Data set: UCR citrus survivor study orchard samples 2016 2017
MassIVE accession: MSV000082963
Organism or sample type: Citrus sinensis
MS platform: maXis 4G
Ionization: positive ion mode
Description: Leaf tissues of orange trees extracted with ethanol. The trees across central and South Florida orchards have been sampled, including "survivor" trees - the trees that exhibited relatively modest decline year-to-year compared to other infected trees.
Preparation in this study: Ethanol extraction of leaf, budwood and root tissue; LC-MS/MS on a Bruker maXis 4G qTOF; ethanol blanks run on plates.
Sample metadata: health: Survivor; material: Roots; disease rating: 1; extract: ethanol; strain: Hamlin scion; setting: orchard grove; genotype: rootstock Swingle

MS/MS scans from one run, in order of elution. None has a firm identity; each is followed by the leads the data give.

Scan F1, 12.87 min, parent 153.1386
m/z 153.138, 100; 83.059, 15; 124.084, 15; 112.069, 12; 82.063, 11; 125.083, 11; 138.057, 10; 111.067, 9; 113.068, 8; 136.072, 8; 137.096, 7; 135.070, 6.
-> Composition C9H17N2+; not identified further. This scan alone may not settle the call.

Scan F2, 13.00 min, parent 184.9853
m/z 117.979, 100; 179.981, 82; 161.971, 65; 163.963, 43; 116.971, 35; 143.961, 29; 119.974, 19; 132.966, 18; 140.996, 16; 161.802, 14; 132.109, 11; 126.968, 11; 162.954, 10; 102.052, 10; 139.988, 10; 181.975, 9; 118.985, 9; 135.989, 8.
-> Likely inorganic or metal-containing ion. (p = 0.80)

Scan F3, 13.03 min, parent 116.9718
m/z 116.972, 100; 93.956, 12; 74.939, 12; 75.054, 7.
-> Likely inorganic or metal-containing ion. This scan alone may not settle the call. (p = 0.76)

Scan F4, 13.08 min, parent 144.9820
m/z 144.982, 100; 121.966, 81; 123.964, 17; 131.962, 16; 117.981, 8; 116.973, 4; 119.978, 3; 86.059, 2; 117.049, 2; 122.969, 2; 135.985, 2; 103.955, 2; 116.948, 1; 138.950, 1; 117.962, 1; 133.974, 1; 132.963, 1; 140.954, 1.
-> Likely inorganic or metal-containing ion. (p = 0.80)

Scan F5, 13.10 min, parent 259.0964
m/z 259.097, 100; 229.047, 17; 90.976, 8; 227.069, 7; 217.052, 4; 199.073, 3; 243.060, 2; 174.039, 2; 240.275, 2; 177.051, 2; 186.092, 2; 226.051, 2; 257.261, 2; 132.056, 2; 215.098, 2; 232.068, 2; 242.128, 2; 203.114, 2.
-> Composition C15H15O4+; not identified further.

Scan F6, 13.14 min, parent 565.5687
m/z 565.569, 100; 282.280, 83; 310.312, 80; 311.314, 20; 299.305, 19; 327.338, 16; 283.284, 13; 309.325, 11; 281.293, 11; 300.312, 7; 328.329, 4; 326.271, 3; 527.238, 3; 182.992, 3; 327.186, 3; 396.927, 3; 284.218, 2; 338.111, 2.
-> Ion formula probably C36H73N2O2+. This scan alone may not settle the call.

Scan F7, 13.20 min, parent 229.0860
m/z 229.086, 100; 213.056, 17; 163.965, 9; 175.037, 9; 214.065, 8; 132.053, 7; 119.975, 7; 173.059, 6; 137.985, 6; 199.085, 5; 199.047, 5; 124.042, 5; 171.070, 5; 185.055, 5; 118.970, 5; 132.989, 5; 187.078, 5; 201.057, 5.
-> Ion formula probably C14H13O3+.

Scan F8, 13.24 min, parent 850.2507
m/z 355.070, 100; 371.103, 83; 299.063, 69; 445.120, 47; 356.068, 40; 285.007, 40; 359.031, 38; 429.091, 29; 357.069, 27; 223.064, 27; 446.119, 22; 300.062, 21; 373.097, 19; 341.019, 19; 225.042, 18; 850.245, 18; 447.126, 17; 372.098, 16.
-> Likely siloxane background ion. (p = 0.95)

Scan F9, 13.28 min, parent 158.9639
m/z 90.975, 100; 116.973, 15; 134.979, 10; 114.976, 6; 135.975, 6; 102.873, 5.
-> Probably not a sample metabolite as such: salt cluster ion, C2H2O4Na3+. This scan alone may not settle the call. (p = 0.95)

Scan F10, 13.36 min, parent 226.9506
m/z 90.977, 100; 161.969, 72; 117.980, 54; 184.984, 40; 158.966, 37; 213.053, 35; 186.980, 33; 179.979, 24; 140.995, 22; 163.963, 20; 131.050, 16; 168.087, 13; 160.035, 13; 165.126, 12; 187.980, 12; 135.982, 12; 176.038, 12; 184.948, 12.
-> Likely inorganic or metal-containing ion. This scan alone may not settle the call. (p = 0.68)

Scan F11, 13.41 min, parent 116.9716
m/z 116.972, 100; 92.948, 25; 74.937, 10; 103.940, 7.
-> Likely inorganic or metal-containing ion. This scan alone may not settle the call. (p = 0.75)

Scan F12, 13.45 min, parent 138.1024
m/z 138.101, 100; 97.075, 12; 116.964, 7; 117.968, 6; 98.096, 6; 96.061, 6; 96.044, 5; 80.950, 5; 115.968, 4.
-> Ion formula probably C7H12N3+. This scan alone may not settle the call.

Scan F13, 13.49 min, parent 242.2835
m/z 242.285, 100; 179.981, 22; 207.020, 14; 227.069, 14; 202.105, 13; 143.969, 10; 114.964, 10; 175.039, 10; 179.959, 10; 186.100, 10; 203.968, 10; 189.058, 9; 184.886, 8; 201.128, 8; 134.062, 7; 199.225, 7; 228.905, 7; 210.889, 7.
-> Composition C16H36N+; not identified further. This scan alone may not settle the call.

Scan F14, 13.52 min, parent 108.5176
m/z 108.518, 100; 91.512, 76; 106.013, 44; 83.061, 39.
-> Likely inorganic or metal-containing ion. This scan alone may not settle the call. (p = 0.78)

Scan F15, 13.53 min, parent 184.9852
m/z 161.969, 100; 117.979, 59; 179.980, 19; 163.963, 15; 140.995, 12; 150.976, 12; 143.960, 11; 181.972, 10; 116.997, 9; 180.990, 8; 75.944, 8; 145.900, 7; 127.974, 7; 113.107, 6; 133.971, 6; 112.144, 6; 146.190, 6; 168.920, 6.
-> Likely inorganic or metal-containing ion. (p = 0.80)

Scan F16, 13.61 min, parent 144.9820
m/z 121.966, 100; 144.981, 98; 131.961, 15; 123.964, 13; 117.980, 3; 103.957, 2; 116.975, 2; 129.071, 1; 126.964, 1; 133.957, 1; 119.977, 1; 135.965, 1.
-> Likely inorganic or metal-containing ion. (p = 0.80)

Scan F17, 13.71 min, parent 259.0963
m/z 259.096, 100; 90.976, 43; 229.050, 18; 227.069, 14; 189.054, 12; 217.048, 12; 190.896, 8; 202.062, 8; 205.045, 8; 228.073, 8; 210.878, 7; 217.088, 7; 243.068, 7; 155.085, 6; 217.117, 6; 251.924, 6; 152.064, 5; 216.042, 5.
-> Ion formula probably C15H15O4+.

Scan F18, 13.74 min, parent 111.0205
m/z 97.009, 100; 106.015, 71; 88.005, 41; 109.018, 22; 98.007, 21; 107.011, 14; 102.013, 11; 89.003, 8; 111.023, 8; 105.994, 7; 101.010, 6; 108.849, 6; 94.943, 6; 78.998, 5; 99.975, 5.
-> Ion formula probably C2H8O3P+. This scan alone may not settle the call. Some main peaks are unassigned, so the spectrum may be mixed.

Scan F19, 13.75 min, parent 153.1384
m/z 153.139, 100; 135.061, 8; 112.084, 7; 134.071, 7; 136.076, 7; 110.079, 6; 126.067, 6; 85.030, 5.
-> Ion formula probably C9H17N2+. This scan alone may not settle the call.

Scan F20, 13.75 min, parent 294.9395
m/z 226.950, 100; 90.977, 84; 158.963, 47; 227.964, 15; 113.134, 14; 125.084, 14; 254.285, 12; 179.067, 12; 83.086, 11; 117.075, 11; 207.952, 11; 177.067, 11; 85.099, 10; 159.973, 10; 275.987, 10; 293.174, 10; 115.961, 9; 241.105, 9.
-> Likely inorganic or metal-containing ion. (p = 0.80)

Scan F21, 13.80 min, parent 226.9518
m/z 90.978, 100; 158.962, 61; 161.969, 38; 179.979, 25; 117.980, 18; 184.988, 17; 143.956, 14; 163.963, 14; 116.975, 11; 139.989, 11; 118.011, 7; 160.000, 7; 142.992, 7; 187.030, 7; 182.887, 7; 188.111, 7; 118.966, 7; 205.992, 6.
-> Likely inorganic or metal-containing ion. (p = 0.65)

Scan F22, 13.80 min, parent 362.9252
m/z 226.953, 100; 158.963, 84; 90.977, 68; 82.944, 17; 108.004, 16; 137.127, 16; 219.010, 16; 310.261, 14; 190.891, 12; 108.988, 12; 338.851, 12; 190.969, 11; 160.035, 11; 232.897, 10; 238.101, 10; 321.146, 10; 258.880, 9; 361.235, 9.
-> Likely inorganic or metal-containing ion. This scan alone may not settle the call. (p = 0.77)

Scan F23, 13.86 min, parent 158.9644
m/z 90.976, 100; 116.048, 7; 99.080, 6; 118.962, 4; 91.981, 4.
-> Likely inorganic or metal-containing ion. (p = 0.65)

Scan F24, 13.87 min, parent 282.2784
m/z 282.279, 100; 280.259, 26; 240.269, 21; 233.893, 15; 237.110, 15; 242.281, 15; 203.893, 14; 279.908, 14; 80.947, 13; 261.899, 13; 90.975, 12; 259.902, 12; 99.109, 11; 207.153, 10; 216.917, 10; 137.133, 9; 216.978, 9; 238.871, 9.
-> Ion formula probably C18H36NO+. This scan alone may not settle the call.

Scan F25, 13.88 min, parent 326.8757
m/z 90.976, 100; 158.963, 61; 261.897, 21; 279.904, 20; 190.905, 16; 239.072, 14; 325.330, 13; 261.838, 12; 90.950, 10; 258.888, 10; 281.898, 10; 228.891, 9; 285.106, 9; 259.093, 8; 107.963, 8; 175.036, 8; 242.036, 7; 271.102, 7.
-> Probably not a sample metabolite as such: salt cluster ion, C2H6O6Cl2Na4K+. This scan alone may not settle the call. (p = 0.93)
